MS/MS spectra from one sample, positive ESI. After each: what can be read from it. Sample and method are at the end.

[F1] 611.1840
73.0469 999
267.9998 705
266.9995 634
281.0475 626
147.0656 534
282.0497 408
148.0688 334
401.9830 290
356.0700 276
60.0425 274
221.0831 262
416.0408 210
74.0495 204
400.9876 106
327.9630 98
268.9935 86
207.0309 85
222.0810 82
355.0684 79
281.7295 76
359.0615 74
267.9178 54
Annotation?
Reads as siloxane background ion. (p = 0.95). RT = 8.8 min

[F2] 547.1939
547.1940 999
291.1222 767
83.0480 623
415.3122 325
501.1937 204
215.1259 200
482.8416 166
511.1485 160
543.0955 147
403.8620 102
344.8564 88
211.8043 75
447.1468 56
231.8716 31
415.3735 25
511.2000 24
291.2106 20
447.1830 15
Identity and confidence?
Tentatively CC=C(C)C(=O)OC(c1cc(OC)c2c(c1)OCO2)C(C)OC(=O)C(C)(O)C(C)OC(=O)CC(C)C or a related isomer (C26H36O10, [M+K]+). Likely class: Benzodioxoles. Another ion of the same compound would help confirm this. (p = 0.50). RT = 3.4 min.
Peak formulas, by exact mass: m/z 83.0480 C5H7O+; m/z 215.1259 C11H19O4+; m/z 291.1222 C16H19O5+; m/z 547.1940 C26H36KO10+ precursor

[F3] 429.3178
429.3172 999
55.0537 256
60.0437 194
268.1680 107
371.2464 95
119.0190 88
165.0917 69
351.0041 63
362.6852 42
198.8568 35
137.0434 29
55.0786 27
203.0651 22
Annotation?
Low-mass fragments fit 165.0917 C10H13O2+, 60.0437 C2H6NO+, 55.0537 C4H7+. Formula: undetermined. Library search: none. RT = 3.6 min

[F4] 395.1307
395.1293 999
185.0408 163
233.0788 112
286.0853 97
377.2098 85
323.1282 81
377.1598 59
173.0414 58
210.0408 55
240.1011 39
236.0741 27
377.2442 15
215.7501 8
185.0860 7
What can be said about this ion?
Best ion formula, uncertain: C17H24NaO9+. RT = 1.4 min

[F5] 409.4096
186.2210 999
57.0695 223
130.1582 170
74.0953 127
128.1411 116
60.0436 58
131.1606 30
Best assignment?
Low-mass fragments fit 130.1582 C8H20N+, 74.0953 C4H12N+, 60.0436 C2H6NO+, 57.0695 C4H9+. Formula: undetermined. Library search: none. RT = 6.8 min

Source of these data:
Sample origin: Thapsia garganica
Preparation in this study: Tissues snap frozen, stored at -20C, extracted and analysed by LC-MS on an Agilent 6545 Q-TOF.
Dataset: Thapsia Chemical Defense
Accession: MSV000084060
